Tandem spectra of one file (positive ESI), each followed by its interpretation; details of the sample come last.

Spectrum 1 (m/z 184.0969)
83.0855   0.041 = C6H11+ (C3H3NO3 lost)
96.0889   0.052
105.0337   0.290 = C7H5O+ (C2H9NO2 lost)
106.0370   0.331
121.0649   0.520 = C8H9O+ (CH5NO2 lost)
124.1203   0.046
131.0859   0.077
138.0995   0.041
138.1360   0.058
149.0599   1.000 = C9H9O2+ (H2O + NH3 lost)
166.1310   0.052
167.0558   0.041
Best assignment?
C9H14NO3+; most likely C9H10O3 as [M+NH4]+. No structure assigned. (p = 0.85). Elutes at 729 s.

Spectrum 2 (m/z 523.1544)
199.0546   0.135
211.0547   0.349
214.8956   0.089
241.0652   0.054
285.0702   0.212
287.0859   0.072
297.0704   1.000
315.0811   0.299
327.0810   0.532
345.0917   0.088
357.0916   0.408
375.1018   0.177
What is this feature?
Candidate ion formulas, none certain: C35H23O5+ (score 0.48, explains 87%). Elutes at 737 s.

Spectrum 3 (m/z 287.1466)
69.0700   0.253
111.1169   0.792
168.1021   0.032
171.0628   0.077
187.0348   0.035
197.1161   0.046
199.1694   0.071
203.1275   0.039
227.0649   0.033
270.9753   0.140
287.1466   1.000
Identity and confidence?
Small ions: 111.1169 C8H15+, 69.0700 C5H9+. Elutes at 728 s.

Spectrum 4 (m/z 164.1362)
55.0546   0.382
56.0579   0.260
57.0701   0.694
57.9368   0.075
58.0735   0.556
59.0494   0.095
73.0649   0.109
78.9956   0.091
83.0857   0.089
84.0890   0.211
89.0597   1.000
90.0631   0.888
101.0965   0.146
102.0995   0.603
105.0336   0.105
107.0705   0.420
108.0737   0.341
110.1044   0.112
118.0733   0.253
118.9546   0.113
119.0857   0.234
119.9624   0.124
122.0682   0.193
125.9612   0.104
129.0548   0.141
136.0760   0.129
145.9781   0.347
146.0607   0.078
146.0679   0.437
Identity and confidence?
Neutral losses: 3 H2O to 110.1044, C4H8 to 108.0737. Elutes at 705 s.

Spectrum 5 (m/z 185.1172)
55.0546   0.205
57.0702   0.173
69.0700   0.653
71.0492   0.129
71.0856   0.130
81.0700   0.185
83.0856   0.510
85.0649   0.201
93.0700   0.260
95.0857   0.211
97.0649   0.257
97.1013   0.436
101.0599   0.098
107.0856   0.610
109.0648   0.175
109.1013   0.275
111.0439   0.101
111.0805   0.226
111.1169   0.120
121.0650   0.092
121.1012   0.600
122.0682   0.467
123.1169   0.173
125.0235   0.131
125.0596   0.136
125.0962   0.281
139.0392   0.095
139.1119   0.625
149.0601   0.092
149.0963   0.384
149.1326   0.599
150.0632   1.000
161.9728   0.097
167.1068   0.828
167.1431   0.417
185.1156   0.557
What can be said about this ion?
Neutral losses: H2O to 167.1068, 2 H2O to 149.0963, CH2O2 to 139.1119, CH2O2 + H2O to 121.1012. Small ions: 167.1068 C10H15O2+, 139.1119 C9H15O+, 125.0962 C8H13O+, 125.0596 C7H9O2+, 123.1169 C9H15+, 121.1012 C9H13+, 111.1169 C8H15+, 111.0805 C7H11O+, 111.0439 C6H7O2+, 109.1013 C8H13+, 109.0648 C7H9O+, 107.0856 C8H11+, 101.0599 C5H9O2+, 97.1013 C7H13+, 97.0649 C6H9O+, 95.0857 C7H11+, 93.0700 C7H9+, 85.0649 C5H9O+, 83.0856 C6H11+, 81.0700 C6H9+, 71.0856 C5H11+, 71.0492 C4H7O+, 69.0700 C5H9+, 57.0702 C4H9+, 55.0546 C4H7+. Elutes at 740 s.

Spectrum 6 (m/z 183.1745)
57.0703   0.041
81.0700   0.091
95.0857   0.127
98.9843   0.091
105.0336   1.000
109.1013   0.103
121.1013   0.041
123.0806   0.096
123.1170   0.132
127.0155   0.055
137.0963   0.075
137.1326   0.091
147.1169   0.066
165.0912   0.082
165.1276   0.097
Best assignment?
C12H23O+; most likely C12H22O as [M+H]+. No structure assigned. Elutes at 722 s.

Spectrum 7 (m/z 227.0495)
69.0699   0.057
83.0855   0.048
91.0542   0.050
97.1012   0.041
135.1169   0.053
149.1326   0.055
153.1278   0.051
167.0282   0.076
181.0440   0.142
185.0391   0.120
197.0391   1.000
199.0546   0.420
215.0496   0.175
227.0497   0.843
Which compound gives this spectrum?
Neutral losses: CO to 199.0546, CH2O to 197.0391, C2H2O to 185.0391, CH2O2 to 181.0440. Small ions: 69.0699 C5H9+. Elutes at 733 s.

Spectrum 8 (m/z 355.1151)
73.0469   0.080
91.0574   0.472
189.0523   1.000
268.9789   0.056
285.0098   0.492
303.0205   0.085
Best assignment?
Reads as siloxane background ion. (p = 0.95). Elutes at 736 s.

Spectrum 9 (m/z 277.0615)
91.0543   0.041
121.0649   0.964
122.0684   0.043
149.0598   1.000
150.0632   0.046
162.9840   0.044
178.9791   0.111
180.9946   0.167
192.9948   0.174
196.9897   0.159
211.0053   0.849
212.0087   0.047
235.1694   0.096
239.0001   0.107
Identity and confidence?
Reads as calcium adduct ion (CaC12H15NO4+). (p = 0.57). Elutes at 736 s.

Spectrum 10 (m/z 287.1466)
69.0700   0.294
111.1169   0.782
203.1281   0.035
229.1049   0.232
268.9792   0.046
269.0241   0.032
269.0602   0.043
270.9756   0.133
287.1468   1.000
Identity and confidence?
Candidate ion formulas, none certain: C18H23OS+ (score 0.24, explains 51%); C12H24NaO6+ (score 0.08, explains 56%). Small ions: 111.1169 C8H15+, 69.0700 C5H9+. Elutes at 696 s.

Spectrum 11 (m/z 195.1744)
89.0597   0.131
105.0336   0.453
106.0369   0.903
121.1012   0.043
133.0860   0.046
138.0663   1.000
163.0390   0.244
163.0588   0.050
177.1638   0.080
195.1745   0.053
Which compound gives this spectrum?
Best ion formula, uncertain: C13H23O+. Elutes at 700 s.

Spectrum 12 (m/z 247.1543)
57.0339   0.104 = C3H5O+ (C9H18O4 lost)
57.0702   0.146 = C4H9+ (C8H14O5 lost)
59.0494   1.000 = C3H7O+ (C9H16O4 lost)
69.0700   0.087 = C5H9+ (C7H14O5 lost)
71.0856   0.082 = C5H11+ (C7H12O5 lost)
75.0441   0.144 = C3H7O2+ (C9H16O3 lost)
93.0701   0.120 = C7H9+ (C5H14O5 lost)
97.0649   0.139 = C6H9O+ (C6H14O4 lost)
105.0700   0.041 = C8H9+ (C4H14O5 lost)
109.1012   0.130 = C8H13+ (C4H10O5 lost)
115.0755   0.717 = C6H11O2+ (C6H12O3 lost)
115.1120   0.077 = C7H15O+ (C5H8O4 lost)
117.0911   0.161 = C6H13O2+ (C6H10O3 lost)
123.0231   0.040
123.0443   0.063 = C7H7O2+ (C5H16O3 lost)
133.0860   0.060 = C6H13O3+ (C6H10O2 lost)
137.0599   0.294
150.0678   0.075
157.1017   0.097 = C12H13+ (H10O5 lost)
161.0962   0.327 = C11H13O+ (CH10O4 lost)
231.1598   0.050
231.2108   0.044
What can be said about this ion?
C12H23O5+; most likely C12H22O5 as [M+H]+. No structure assigned. (p = 0.76). Elutes at 711 s.

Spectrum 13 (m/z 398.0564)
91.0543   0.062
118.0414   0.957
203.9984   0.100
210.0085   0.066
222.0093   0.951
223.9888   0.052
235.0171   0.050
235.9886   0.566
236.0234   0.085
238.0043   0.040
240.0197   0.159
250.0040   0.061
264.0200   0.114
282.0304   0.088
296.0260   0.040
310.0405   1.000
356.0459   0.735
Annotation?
Neutral losses: C2H2O to 356.0459. Small ions: 91.0543 C7H7+. Elutes at 736 s.

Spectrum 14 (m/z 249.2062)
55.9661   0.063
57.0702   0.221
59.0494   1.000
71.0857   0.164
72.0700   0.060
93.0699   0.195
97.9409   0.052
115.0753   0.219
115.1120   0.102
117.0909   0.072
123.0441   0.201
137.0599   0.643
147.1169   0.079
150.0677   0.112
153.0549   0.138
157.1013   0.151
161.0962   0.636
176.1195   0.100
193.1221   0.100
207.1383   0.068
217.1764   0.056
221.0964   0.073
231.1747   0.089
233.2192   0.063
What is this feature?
C13H29O4+; most likely C13H28O4 as [M+H]+. No structure assigned. Elutes at 695 s.

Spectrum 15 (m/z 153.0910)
65.0388   0.118 = C5H5+ (C4H8O2 lost)
93.0336   0.323 = C6H5O+ (C3H8O lost)
107.0857   0.046 = C8H11+ (CH2O2 lost)
110.0363   0.067
111.0441   0.949 = C6H7O2+ (C3H6 lost)
125.0598   1.000 = C7H9O2+ (C2H4 lost)
135.1169   0.049
153.0911   0.060 = precursor
Annotation?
Composition C9H13O2+; not identified further. A better scan would help confirm this. (p = 0.97). Elutes at 714 s.

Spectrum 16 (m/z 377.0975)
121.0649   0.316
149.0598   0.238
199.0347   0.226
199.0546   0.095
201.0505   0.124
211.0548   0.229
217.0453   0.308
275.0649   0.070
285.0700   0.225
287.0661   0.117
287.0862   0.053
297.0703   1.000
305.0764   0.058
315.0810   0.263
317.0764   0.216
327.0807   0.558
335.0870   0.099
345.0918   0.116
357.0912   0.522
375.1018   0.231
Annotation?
Reads as calcium adduct ion (CaC17H23NO4S+). (p = 0.52). Elutes at 735 s.

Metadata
Run type: pooled QC
Method: laboratory 24
Study: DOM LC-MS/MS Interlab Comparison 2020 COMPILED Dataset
